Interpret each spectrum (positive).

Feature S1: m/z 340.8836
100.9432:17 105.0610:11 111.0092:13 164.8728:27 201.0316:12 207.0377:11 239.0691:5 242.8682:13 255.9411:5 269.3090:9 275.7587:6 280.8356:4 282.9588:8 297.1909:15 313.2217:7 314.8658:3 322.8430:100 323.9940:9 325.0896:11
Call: Tentative composition C11H4Cl2KO4S+. Retention time: 0.9 min.

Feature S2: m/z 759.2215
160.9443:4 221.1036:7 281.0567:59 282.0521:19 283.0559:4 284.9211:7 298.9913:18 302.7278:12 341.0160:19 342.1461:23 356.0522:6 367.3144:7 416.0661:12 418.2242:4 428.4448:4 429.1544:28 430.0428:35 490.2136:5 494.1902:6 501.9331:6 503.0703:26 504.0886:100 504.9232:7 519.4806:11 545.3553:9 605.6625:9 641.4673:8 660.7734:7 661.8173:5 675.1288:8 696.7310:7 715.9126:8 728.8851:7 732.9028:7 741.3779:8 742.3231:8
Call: No confident match or formula. Retention time: 1.5 min.

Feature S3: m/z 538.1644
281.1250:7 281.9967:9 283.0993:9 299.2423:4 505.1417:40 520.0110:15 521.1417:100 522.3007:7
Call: Tentative formulas, best first: C23H28N3O12+ (58% of fragment height). Retention time: 2.4 min.

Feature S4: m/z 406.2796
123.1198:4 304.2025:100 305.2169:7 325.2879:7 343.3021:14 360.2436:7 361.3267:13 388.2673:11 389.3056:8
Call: Tentative formulas, best first: C20H40NO7+ (27% of fragment height). Retention time: 5.3 min.

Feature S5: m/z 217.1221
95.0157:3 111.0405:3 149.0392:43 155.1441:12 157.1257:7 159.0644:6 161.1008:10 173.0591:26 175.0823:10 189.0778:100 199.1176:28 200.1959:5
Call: Ion formula C14H17O2+; adduct and structure open. This scan alone may not settle the call. Much of the strong signal is not assigned to this ion. Retention time: 6.0 min.

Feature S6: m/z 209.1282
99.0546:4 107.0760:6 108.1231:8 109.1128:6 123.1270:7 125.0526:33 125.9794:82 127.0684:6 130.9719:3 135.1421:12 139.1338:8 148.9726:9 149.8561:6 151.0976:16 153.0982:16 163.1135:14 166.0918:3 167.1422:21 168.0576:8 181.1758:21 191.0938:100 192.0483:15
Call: Tentative composition C11H17N2O2+. Much of the strong signal is not assigned to this ion. Retention time: 7.3 min.

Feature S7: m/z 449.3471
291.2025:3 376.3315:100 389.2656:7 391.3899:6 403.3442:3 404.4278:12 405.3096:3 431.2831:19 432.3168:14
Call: Tentative composition C25H45N4O3+. Estimated probability 0.61. Retention time: 8.4 min.
Peak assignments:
- 376.3315 C23H42N3O+ (loss of C2H3NO2)

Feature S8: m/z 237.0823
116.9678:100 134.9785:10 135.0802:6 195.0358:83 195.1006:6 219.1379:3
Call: Likely calcium adduct ion: CaC8H21O3S+. Estimated probability 0.93. Retention time: 8.4 min.

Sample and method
Source: Homo sapiens
Acquired on: LTQ Orbitrap Velos
Study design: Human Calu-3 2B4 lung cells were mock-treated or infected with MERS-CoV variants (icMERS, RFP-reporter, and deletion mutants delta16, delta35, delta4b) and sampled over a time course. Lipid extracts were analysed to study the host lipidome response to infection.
Method: lipidomics, positive mode
Treatment: mock infection
Material: Calu-3 2B4 cells
Time: 0 hours
Data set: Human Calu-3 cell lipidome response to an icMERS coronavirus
